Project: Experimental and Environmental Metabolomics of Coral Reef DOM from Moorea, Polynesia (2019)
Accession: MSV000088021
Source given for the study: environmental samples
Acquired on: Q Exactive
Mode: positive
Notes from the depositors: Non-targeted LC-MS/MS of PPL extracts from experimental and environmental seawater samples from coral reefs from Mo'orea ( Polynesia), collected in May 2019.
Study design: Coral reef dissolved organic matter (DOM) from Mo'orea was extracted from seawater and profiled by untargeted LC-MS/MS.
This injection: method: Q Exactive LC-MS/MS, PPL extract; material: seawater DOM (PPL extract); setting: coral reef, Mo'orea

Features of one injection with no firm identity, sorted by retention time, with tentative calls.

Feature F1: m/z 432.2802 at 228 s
# VERY STRONG
89.060 [C4H9O2+ (piece *CCOCCO)]	133.086 [C6H13O3+ (piece *CCOCCOCCO)]
# MEDIUM
177.112 [C8H17O4+ (piece *CCOCCOCCOCCO)]	415.254 [C18H39O10+]	87.044 [C4H7O2+]
# WEAK
221.138	131.070
Call: [M+NH4]+ of C18H38O10, probably Nonaethylene glycol, OCCOCCOCCOCCOCCOCCOCCOCCOCCO. (p = 0.88).
Candidates for C18H38O10 [M+NH4]+, with the chance of each: Nonaethylene glycol, OCCOCCOCCOCCOCCOCCOCCOCCOCCO (88%); none of these (12%)

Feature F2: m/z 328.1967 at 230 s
# VERY STRONG
117.055 [C5H9O3+]
# STRONG
89.060 [C4H9O2+]
# MEDIUM
133.086 [C6H13O3+]	311.172	161.081 [C7H13O4+]	177.113 [C8H17O4+]
# WEAK
293.104	311.116	87.044 [C4H7O2+]	310.131	293.140	265.109	103.039	247.098	275.129	103.075
Call: [M+NH4]+ of C13H26O8; a weak lead is COC(=O)COCCOCCOCCOCCOCCO or something close to it. (p = 0.52).
Candidates for C13H26O8 [M+NH4]+, with the chance of each: COC(=O)COCCOCCOCCOCCOCCO (24%); none of these (76%)

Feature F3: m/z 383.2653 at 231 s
# VERY STRONG
210.149 [C12H20NO2+]	256.202 [C13H26N3O2+]	354.239 [C18H32N3O4+]
# STRONG
337.212 [C18H29N2O4+]	227.176 [C12H23N2O2+]	112.112 [C7H14N+]
# MEDIUM
182.154 [C11H20NO+]	128.071 [C6H10NO2+]	365.131	111.044 [C6H7O2+]	100.112 [C6H14N+]	336.228 [C18H30N3O3+]	366.158	228.160 [C12H22NO3+]	366.121	319.119	348.148	383.265 [precursor]	209.165 [C12H21N2O+]	348.111	301.107	347.115	273.112	365.168	301.144	140.071 [C7H10NO2+]	347.152	231.101	239.176 [C13H23N2O2+]	100.076 [C5H10NO+]
# WEAK
213.091	227.107	337.130	229.122	215.107	329.139
Call: Ion C19H35N4O4+, likely [M+H]+ of C19H34N4O4; structure open. (p = 0.86)

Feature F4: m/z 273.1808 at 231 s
# VERY STRONG
114.091 [C6H12NO+]
# STRONG
241.155 [C12H21N2O3+]
# MEDIUM
273.181 [precursor]	111.044 [C6H7O2+]	224.128 [C12H18NO3+]	96.081 [C6H10N+]	131.118 [C6H15N2O+]
# WEAK
115.075 [C6H11O2+]	206.118 [C12H16NO2+]	143.070	128.071	129.055	83.049
Call: Ion C13H25N2O4+, likely [M+H]+ of C13H24N2O4; structure open. Likely class: Fatty Acyls. (p = 0.99).
Candidates for C13H24N2O4 [M+H]+, with the chance of each: NC(=O)CCCCCNC(=O)CCCCCC(=O)O (in silico) (7%); COC(=O)CCCCC(=O)NCCCCCC(N)=O (in silico) (5%); none of these (88%)

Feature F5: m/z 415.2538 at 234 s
# VERY STRONG
89.060 [C4H9O2+ (piece *CCOCCO)]	133.086 [C6H13O3+ (piece *CCOCCOCCO)]
# STRONG
380.141
# MEDIUM
362.131	398.152	334.136	177.112 [C8H17O4+ (piece *CCOCCOCCOCCO)]	316.126	352.147	87.044 [C4H7O2+]	288.131	109.065 [C7H9O+]	333.134	111.044 [C6H7O2+]	379.138	287.128	344.120	163.075 [C10H11O2+]	361.130	83.049 [C5H7O+]	95.049 [C6H7O+]	380.103	210.149	315.123	273.113	201.091 [C13H13O2+]	189.091 [C12H13O2+]	319.118	151.075 [C9H11O2+]	231.102	177.091 [C11H13O2+]	173.096 [C12H13O+]	121.065 [C8H9O+]	159.081 [C11H11O+]	362.168	334.099
Call: [M+H]+ of C18H38O10, probably Nonaethylene glycol, OCCOCCOCCOCCOCCOCCOCCOCCOCCO. (p = 0.84).
Candidates for C18H38O10 [M+H]+, with the chance of each: Nonaethylene glycol, OCCOCCOCCOCCOCCOCCOCCOCCOCCO (84%); none of these (16%)

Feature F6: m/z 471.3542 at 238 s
# VERY STRONG
471.354 [precursor]
# STRONG
100.112 [C6H14N+]	210.149 [C12H20NO2+]
# MEDIUM
209.165 [C12H21N2O+]	453.345 [C24H45N4O4+]	228.160 [C12H22NO3+]	227.176 [C12H23N2O2+]	245.186 [C12H25N2O3+]	114.091 [C6H12NO+]
# WEAK
182.154 [C11H20NO+]	358.270 [C18H36N3O4+]	337.212	128.071 [C6H10NO2+]	435.334 [C24H43N4O3+]	343.307 [C18H39N4O2+]	226.192 [C12H24N3O+]	341.243 [C18H33N2O4+]	83.086 [C6H11+]	111.044 [C6H7O2+]	326.280 [C18H36N3O2+]	336.228	96.081 [C6H10N+]	340.259 [C18H34N3O3+]	117.139 [C6H17N2+]	140.071 [C7H10NO2+]	139.086	322.249	436.118	355.223	100.076	418.163	454.330	127.087
Call: [M+H]+ of C24H46N4O5; a weak lead is NCCCCCCNC(=O)CCCCC(=O)NCCCCCCNC(=O)CCCCC(=O)O or something close to it. (p = 0.52).
Candidates for C24H46N4O5 [M+H]+, with the chance of each: NCCCCCCNC(=O)CCCCC(=O)NCCCCCCNC(=O)CCCCC(=O)O (40%); none of these (60%)

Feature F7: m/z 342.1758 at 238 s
# VERY STRONG
117.055 [C5H9O3+]
# STRONG
103.039 [C4H7O3+]
# MEDIUM
307.117	325.125	261.112	289.106	103.075 [C5H11O2+]	279.122	87.044 [C4H7O2+]	161.081 [C7H13O4+]	243.101
# WEAK
289.143	324.144	307.154	215.107	233.117	307.080	219.102	217.122	201.091	267.144	173.096	247.096	324.108	306.134	271.096	187.112	243.138	191.106	89.060	171.117	325.090	203.107	261.147	199.112	271.132
Call: [M+NH4]+ of C13H24O9; a weak lead is COC(=O)COCCOCCOCCOCCOCC(=O)O or something close to it. Likely class: Carboxylic acids and derivatives. (p = 0.51).
Candidates for C13H24O9 [M+NH4]+, with the chance of each: COC(=O)COCCOCCOCCOCCOCC(=O)O (24%); none of these (76%)

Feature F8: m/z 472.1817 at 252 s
# VERY STRONG
437.142	419.134 [C21H23O9+]	391.139 [C20H23O8+]	373.128 [C20H21O7+]	210.149 [C12H20NO2+]
# STRONG
345.134 [C19H21O6+]	100.076	211.152	401.122 [C21H21O8+]	409.151	373.166	327.123 [C19H19O5+]	419.175	355.117 [C20H19O6+]	377.124 [C19H21O8+]	401.161	455.155 [C21H27O11+]	359.113 [C19H19O7+]	355.155	313.107 [C18H17O5+]	285.112	331.118 [C18H19O6+]	299.128 [C18H19O4+]	111.044 [C6H7O2+]	363.144 [C19H23O7+]	100.112	329.139 [C19H21O5+]	95.049 [C6H7O+]	303.123 [C17H19O5+]	395.133 [C19H23O9+]	227.107 [C15H15O2+]
# MEDIUM
311.128 [C19H19O4+]	317.139 [C18H21O5+]	83.049 [C5H7O+]	281.117 [C18H17O3+]	215.107 [C14H15O2+]
Call: The ion is C21H30NO11+. (p = 0.99)

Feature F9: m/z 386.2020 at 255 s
# VERY STRONG
117.055 [C5H9O3+]
# STRONG
103.039 [C4H7O3+]
# MEDIUM
351.144	161.081 [C7H13O4+]	333.133	103.075 [C5H11O2+]	305.139	351.107	287.128	369.157
# WEAK
305.102	87.044 [C4H7O2+]	323.112	315.123	147.065 [C6H11O4+]	369.117	89.060	333.097	259.133	323.149	245.117	127.075	133.086	259.097	277.107	269.117	291.123	231.102	273.112	249.134	147.102	241.123	287.092	203.107	311.170
Call: [M+NH4]+ of C15H28O10; a weak lead is COC(=O)COCCOCCOCCOCCOCCOCC(=O)O or something close to it. (p = 0.51).
Candidates for C15H28O10 [M+NH4]+, with the chance of each: COC(=O)COCCOCCOCCOCCOCCOCC(=O)O (25%); none of these (75%)

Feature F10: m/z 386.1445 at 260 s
# VERY STRONG
351.144	333.133	305.139	351.107 [C17H19O8+]	87.044 [C4H7O2+]
# STRONG
287.128	369.155	305.102 [C16H17O6+]	117.055 [C5H9O3+]	323.113 [C16H19O7+]	315.123	369.117 [C17H21O9+]	127.075 [C7H11O2+]	323.149	333.097 [C17H17O7+]	259.133 [C16H19O3+]	245.117 [C15H17O3+]	273.112 [C16H17O4+]
# MEDIUM
291.123 [C16H19O5+]	259.097 [C15H15O4+]	241.123 [C16H17O2+]	277.107 [C15H17O5+]	217.122 [C14H17O2+]	269.117	287.092 [C16H15O5+]	89.060 [C4H9O2+]	231.102 [C14H15O3+]	103.039 [C4H7O3+]	333.170	315.160	215.107 [C14H15O2+]	203.106 [C13H15O2+]	133.086 [C6H13O3+]	199.112 [C14H15O+]	227.107 [C15H15O2+]	277.144 [C16H21O4+]
Call: Ion C17H24NO9+, likely [M+NH4]+ of C17H20O9; structure open. (p = 0.91)

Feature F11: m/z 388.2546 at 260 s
# VERY STRONG
87.044 [C4H7O2+]
# STRONG
131.070 [C6H11O3+]
# MEDIUM
353.123	219.122	307.119	89.060 [C4H9O2+]	388.249	335.112	113.060 [C6H9O2+]	335.149	325.128	289.107	353.160	175.096 [C8H15O4+]
# WEAK
133.086 [C6H13O3+]	371.134	261.112	289.143	95.049 [C6H7O+]	317.138	307.181	293.102	279.123	247.097	317.102	324.264	117.091	311.112	215.107	219.102	243.102	275.091	265.107	201.091	271.133	97.065
Call: Tentatively Octaethylene glycol, OCCOCCOCCOCCOCCOCCOCCOCCO (C16H34O9, [M+NH4]+). (p = 0.56).
Candidates for C16H34O9 [M+NH4]+, with the chance of each: Octaethylene glycol, OCCOCCOCCOCCOCCOCCOCCOCCO (56%); none of these (44%)

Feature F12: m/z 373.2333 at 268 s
# VERY STRONG
114.091 [C6H12NO+]	210.149 [C12H20NO2+]
# STRONG
337.212 [C18H29N2O4+]	182.154 [C11H20NO+]	228.160 [C12H22NO3+]
# MEDIUM
373.233 [precursor]	355.223 [C18H31N2O5+]	242.139 [C12H20NO4+]	100.112 [C6H14N+]	128.071 [C6H10NO2+]	111.044 [C6H7O2+]
# WEAK
227.176 [C12H23N2O2+]	140.071 [C7H10NO2+]	245.186 [C12H25N2O3+]	224.128	214.144	96.081	100.076	83.086
Call: [M+H]+ of C18H32N2O6; a weak lead is O=C(O)CCCCC(=O)NCCCCCCNC(=O)CCCCC(=O)O or something close to it. Likely class: Carboxylic acids and derivatives. (p = 0.51).
Candidates for C18H32N2O6 [M+H]+, with the chance of each: O=C(O)CCCCC(=O)NCCCCCCNC(=O)CCCCC(=O)O (25%); none of these (75%)

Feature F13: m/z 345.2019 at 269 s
# VERY STRONG
178.086 [C10H12NO2+]	86.060 [C4H8NO+]	228.123 [C11H18NO4+]	150.091 [C9H12NO+]
# STRONG
101.060 [C5H9O2+]	196.097 [C10H14NO3+]	345.202 [precursor]
# MEDIUM
152.107 [C9H14NO+]	214.144 [C11H20NO3+]	200.128 [C10H18NO3+]	118.086 [C5H12NO2+]	313.176 [C15H25N2O5+]	114.091 [C6H12NO+]
# WEAK
100.076 [C5H10NO+]	111.044	196.133	168.102	310.135
Call: Ion C16H29N2O6+, likely [M+H]+ of C16H28N2O6; structure open. Likely class: Carboxylic acids and derivatives. (p = 0.97).
Candidates for C16H28N2O6 [M+H]+, with the chance of each: O=C(O)CCCNC(=O)CCCCCCC(=O)NCCCC(=O)O (24%); COC(=O)CCCNC(=O)CCCCC(=O)NCCCC(=O)OC (in silico) (5%); CC(C)C(NC(=O)CCCCC(=O)NC(C(=O)O)C(C)C)C(=O)O (3%); none of these (68%)

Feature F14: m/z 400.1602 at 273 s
# VERY STRONG
114.091	142.123
# STRONG
269.186	210.149 [C12H20NO2+]	100.112	365.125
# MEDIUM
365.162	347.151	319.119	383.136	337.130	347.114 [C18H19O7+]	319.156	301.145	242.139 [C12H20NO4+]	159.149	329.141	228.160 [C12H22NO3+]	301.109	273.114	99.044 [C5H7O2+]	383.174	382.270	291.124	182.154 [C11H20NO+]	245.117 [C15H17O3+]	273.150 [C17H21O3+]	305.104	259.098	283.134	229.122 [C15H17O2+]	259.134 [C16H19O3+]	305.140	287.129
# WEAK
231.102 [C14H15O3+]	87.044 [C4H7O2+]
Call: Ion formula probably C18H26NO9+. (p = 0.84)

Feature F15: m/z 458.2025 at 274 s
# VERY STRONG
210.149 [C12H20NO2+]
# STRONG
440.314	214.144 [C11H20NO3+]	196.133 [C11H18NO2+]	405.157	423.168	86.097	359.151	128.071	100.112	182.154 [C11H20NO+]	377.162
# MEDIUM
228.160 [C12H22NO3+]	377.124 [C19H21O8+]	337.212	423.127	422.301	245.186	387.146	111.044 [C6H7O2+]	114.091	168.138 [C10H18NO+]	209.165	395.135 [C19H23O9+]	341.140	331.119 [C18H19O6+]	331.156	317.140	345.135	359.113 [C19H19O7+]	313.145	299.129 [C18H19O4+]	100.076	355.223	405.117	363.146
Call: Ion formula probably C21H32NO10+. (p = 0.90)

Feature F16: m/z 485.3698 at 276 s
# VERY STRONG
485.372 [precursor]
# STRONG
210.149 [C12H20NO2+]	100.112 [C6H14N+]	209.165 [C12H21N2O+]
# MEDIUM
114.091 [C6H12NO+]	227.176 [C12H23N2O2+]	182.154 [C11H20NO+]	259.202 [C13H27N2O3+]	337.212	242.175 [C13H24NO3+]	228.160 [C12H22NO3+]	128.071 [C6H10NO2+]
# WEAK
453.349	354.239 [C18H32N3O4+]	111.044 [C6H7O2+]	244.202 [C12H26N3O2+]	467.361 [C25H47N4O4+]	343.307 [C18H39N4O2+]	336.228	83.086 [C6H11+]	226.192 [C12H24N3O+]	358.270 [C18H36N3O4+]	140.071 [C7H10NO2+]	372.285 [C19H38N3O4+]	468.301	341.244 [C18H33N2O4+]	96.081	117.139	326.280	139.087	450.145	355.223	182.118	435.335	95.049	109.065
Call: Ion C25H49N4O5+, likely [M+H]+ of C25H48N4O5; structure open. A better scan would help confirm this. (p = 0.88)
